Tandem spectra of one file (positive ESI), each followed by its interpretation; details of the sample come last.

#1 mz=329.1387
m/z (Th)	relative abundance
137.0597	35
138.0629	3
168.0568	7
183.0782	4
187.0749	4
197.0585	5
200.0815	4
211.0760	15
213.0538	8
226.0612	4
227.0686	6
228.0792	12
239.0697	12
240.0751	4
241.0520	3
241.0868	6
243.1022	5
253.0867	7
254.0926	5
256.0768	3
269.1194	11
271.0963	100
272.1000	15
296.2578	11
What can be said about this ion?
Likely formula C19H20O5 ([M+H]+, ion C19H21O5+). Observed at 5.2 min.
Fragment ions: 137.0597: C8H9O2+ (C11H12O3 lost); 187.0749: C12H11O2+ (C7H10O3 lost); 197.0585: C13H9O2+ (C6H12O3 lost); 213.0538: C13H9O3+ (C6H12O2 lost); 239.0697: C15H11O3+ (C4H10O2 lost); 271.0963: C16H15O4+ (C3H6O lost)
Structure candidates for C19H20O5 [M+H]+, most likely first: methyl 4-[2-methoxy-5-(3-oxobutyl)phenoxy]benzoate, COC(=O)c1ccc(Oc2cc(CCC(C)=O)ccc2OC)cc1: 0.16; COc1ccc2c(c1)C(=O)CCc1cc(OC)c(OC)c(OC)c1-2: 0.08; other: 0.76

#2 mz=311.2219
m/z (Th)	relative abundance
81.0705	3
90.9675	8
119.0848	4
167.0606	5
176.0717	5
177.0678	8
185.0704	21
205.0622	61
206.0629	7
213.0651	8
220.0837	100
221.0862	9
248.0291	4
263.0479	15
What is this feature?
Composition C18H31O4+; not identified further. A better scan would help confirm this. Some main peaks are unassigned, so the spectrum may be mixed. Observed at 5.1 min.

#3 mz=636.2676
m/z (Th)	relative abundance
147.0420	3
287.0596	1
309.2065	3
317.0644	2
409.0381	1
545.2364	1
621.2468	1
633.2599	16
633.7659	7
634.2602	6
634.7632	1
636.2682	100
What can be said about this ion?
Tentative composition C24H46NO18+. A better scan would help confirm this. Observed at 4.9 min.

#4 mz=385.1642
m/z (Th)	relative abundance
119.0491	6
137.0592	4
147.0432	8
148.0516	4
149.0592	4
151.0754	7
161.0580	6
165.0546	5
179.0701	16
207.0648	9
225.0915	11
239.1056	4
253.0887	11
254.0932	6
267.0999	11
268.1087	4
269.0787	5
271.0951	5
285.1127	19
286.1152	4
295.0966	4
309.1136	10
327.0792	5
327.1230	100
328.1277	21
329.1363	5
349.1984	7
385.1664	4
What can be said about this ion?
Tentative composition C22H25O6+. Observed at 5.5 min.
Fragment ions: 119.0491: C8H7O+; 147.0432: C9H7O2+; 149.0592: C9H9O2+; 151.0754: C9H11O2+; 165.0546: C9H9O3+; 179.0701: C10H11O3+; 207.0648: C11H11O4+ (C11H14O2 lost); 225.0915: C15H13O2+ (C7H12O4 lost); 267.0999: C17H15O3+ (C5H10O3 lost); 271.0951: C16H15O4+ (C6H10O2 lost); 285.1127: C17H17O4+ (C5H8O2 lost); 327.1230: C19H19O5+ (C3H6O lost); 329.1363: C19H21O5+ (C3H4O lost); 385.1664: C22H25O6+ precursor
Structure candidates for C22H24O6 [M+H]+, most likely first: prop-2-enyl (Z)-2,3-bis(3,4-dimethoxyphenyl)prop-2-enoate, C=CCOC(=O)C(=Cc1ccc(OC)c(OC)c1)c1ccc(OC)c(OC)c1: 0.15; other: 0.85

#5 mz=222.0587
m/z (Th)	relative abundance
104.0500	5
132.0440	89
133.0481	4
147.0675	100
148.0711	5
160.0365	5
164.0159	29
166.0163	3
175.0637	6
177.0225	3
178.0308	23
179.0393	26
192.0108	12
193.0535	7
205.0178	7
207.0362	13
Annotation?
Formula candidates: C11H12NO2S+ 0.93. Top candidate: [M+H]+ of C11H11NO2S. Under C11H12NO2S+: assigned ions: 192.0108 C9H6NO2S+, 178.0308 C9H8NOS+, 164.0159 C8H6NOS+, 132.0440 C8H6NO+, 104.0500 C7H6N+. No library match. Observed at 4.8 min.

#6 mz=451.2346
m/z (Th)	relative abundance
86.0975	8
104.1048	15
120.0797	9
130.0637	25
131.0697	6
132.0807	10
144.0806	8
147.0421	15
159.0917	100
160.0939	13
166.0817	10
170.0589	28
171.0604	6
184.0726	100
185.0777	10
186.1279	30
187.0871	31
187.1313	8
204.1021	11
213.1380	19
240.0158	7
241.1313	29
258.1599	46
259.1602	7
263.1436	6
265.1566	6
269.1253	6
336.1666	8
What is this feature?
Fragments with one fitting formula: 159.0917 C10H11N2+, 144.0806 C10H10N+, 132.0807 C9H10N+. Commonly read as 159.0917 (tryptophan immonium), though other structures fit. No confident formula. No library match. Observed at 4.4 min.

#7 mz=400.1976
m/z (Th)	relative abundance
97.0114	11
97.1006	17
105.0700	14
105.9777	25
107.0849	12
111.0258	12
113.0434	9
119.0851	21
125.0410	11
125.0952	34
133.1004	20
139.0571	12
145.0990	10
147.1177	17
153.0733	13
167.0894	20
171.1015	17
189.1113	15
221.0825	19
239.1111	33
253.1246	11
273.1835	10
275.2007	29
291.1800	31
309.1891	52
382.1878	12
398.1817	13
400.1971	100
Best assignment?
Formula candidates: C19H30NO8+ 0.76. Under C19H30NO8+: fragments: 291.1800 C14H27O6+, 275.2007 C18H27O2+, 273.1835 C18H25O2+, 239.1111 C9H19O7+, 189.1113 C9H17O4+, 171.1015 C9H15O3+, 133.1004 C10H13+, 125.0952 C8H13O+, 119.0851 C9H11+, 107.0849 C8H11+, 105.9777 CNO5+, 105.0700 C8H9+, 97.1006 C7H13+. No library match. Observed at 5.0 min.

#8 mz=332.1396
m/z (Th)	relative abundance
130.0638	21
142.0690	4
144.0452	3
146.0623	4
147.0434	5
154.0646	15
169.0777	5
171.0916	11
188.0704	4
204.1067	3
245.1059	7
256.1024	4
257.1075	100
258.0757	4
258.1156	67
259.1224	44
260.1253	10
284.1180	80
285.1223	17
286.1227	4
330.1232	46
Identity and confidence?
Tentatively O=C(O)C1Cc2c([nH]c3ccccc23)C(c2c[nH]c3ccccc23)N1 (C20H17N3O2, [M+H]+). Likely class: Harmala alkaloids. Observed at 4.3 min.
Fragment ions: 147.0434: C9H7O2+ (C11H11N3 lost); 154.0646: C11H8N+ (C9H10N2O2 lost); 171.0916: C11H11N2+ (C9H7NO2 lost); 245.1059: C17H13N2+ (C3H5NO2 lost); 257.1075: C18H13N2+ (C2H5NO2 lost); 258.1156: C18H14N2+•; 259.1224: C18H15N2+ (C2H3NO2 lost); 284.1180: C19H14N3+ (CH4O2 lost)
Structure candidates for C20H17N3O2 [M+H]+, most likely first: O=C(O)C1Cc2c([nH]c3ccccc23)C(c2c[nH]c3ccccc23)N1: 0.57; other: 0.43

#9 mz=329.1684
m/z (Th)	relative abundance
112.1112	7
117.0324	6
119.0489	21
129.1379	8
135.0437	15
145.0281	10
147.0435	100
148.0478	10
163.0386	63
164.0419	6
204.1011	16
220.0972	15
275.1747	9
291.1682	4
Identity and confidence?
Fragments with one fitting formula: 129.1379 C7H17N2+, 112.1112 C7H14N+. No confident formula. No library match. Observed at 4.2 min.

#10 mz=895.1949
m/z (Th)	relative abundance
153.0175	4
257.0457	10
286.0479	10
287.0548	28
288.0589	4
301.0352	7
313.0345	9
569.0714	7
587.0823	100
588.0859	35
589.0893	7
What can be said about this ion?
Tentative composition C42H39O22+. Likely class: Flavonoids. Observed at 4.7 min.
Fragment ions: 287.0548: C15H11O6+; 313.0345: C16H9O7+; 569.0714: C30H17O12+; 587.0823: C30H19O13+

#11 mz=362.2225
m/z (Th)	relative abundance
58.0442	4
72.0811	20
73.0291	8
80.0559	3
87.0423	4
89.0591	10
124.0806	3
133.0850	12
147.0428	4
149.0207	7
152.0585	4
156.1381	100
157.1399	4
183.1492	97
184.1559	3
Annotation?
Formula candidates: C23H28N3O+ 0.86. Top candidate: [M+H]+ of C23H27N3O. Under C23H28N3O+: fragments: 183.1492 C10H19N2O+, 156.1381 C9H18NO+, 72.0811 C4H10N+. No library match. Observed at 4.1 min.

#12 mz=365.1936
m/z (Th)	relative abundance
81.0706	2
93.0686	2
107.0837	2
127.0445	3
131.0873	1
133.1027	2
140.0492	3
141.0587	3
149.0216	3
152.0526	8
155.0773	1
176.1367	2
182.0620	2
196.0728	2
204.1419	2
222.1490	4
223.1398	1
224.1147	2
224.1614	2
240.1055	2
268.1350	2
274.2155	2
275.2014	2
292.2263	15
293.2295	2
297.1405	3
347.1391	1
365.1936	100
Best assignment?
Tentative composition C18H30NaO6+. This ion alone may not settle the call. Observed at 4.8 min.

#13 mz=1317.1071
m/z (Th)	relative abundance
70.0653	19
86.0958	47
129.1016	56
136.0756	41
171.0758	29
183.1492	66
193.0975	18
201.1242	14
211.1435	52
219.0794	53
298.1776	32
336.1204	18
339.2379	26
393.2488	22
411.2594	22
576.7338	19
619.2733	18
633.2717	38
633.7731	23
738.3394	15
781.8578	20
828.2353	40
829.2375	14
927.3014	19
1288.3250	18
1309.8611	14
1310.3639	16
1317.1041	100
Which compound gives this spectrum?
Fragments with one fitting formula: 171.0758 C7H11N2O3+, 136.0756 C8H10NO+, 86.0958 C5H12N+, 70.0653 C4H8N+. Commonly read as 136.0756 (tyrosine immonium), 86.0958 (leucine or isoleucine immonium), 70.0653 (proline immonium), though other structures fit. No confident formula. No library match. Observed at 5.5 min.

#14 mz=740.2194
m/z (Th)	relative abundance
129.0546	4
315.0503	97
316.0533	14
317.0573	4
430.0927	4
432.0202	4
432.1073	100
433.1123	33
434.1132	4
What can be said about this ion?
No confident formula. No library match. Observed at 4.6 min.

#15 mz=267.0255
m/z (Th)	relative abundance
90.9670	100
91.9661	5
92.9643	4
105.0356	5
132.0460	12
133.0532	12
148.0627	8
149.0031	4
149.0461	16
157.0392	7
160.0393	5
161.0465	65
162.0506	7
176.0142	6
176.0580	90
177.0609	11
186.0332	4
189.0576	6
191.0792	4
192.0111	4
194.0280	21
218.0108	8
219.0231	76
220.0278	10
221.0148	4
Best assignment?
Likely formula C11H10N2O2S2 ([M+H]+, ion C11H11N2O2S2+). Observed at 4.3 min.
Fragment ions: 90.9670: C2H3S2+ (C9H8N2O2 lost); 149.0461: C8H7NO2+•; 157.0392: C9H5N2O+ (C2H6OS2 lost); 160.0393: C9H6NO2+ (C2H5NS2 lost); 161.0465: C9H7NO2+•; 176.0580: C9H8N2O2+•; 192.0111: C9H6NO2S+ (C2H5NS lost)

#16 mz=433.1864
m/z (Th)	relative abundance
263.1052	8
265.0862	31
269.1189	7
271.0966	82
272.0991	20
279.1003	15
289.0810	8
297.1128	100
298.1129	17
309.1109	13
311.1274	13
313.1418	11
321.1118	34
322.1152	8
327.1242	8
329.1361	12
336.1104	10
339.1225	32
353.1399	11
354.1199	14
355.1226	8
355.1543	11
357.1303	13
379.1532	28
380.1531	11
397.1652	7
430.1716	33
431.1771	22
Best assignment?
Tentative composition C23H29O8+. Observed at 4.6 min.

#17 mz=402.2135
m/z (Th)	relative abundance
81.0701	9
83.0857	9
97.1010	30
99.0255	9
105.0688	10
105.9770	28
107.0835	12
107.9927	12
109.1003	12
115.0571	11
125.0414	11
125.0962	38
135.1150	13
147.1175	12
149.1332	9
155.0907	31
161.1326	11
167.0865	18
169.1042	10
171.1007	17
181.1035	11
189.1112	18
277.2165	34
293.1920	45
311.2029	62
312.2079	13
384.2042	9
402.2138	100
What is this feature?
Fragments with one fitting formula: 161.1326 C12H17+, 125.0962 C8H13O+, 109.1003 C8H13+, 97.1010 C7H13+, 83.0857 C6H11+, 81.0701 C6H9+. Formula candidates: C20H36NO3S2+ 0.09. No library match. Observed at 5.3 min.

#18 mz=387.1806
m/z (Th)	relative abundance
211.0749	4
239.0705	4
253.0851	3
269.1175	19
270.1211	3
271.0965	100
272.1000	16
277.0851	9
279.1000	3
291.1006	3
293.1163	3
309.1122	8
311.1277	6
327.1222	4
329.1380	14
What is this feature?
Likely formula C22H26O6 ([M+H]+, ion C22H27O6+). Observed at 5.2 min.
Fragment ions: 211.0749: C14H11O2+ (C8H16O4 lost); 269.1175: C17H17O3+ (C5H10O3 lost); 271.0965: C16H15O4+ (C6H12O2 lost); 309.1122: C19H17O4+ (C3H10O2 lost); 311.1277: C19H19O4+ (C3H8O2 lost); 329.1380: C19H21O5+ (C3H6O lost)
Structure candidates for C22H26O6 [M+H]+, most likely first: Porson, COc1c2cc(c(OC)c1OC)-c1cc(ccc1O)CC(O)C(=O)CCCC2: 0.23; CCCCCC(=O)OC(CC=C(C)C)C1=CC(=O)c2c(O)ccc(O)c2C1=O: 0.06; COc1ccc2cc1-c1cc(c(O)c(OC)c1OC)CCCCC(=O)C(O)C2: 0.04; other: 0.67

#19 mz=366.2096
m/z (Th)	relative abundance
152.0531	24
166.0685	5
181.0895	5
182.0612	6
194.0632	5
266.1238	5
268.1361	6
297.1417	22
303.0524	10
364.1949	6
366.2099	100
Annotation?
Tentative composition C20H32NO3S+. Observed at 4.6 min.

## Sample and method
Source given for the study: food metagenome
MS platform: maXis
Study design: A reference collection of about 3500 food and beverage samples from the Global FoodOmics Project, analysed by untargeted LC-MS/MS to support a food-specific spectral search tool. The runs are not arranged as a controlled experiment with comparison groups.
Extract: ethanol
Method: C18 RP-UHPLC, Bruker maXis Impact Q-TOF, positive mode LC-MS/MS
Material: food and beverage
Title: Global Foodomics dataset 3500
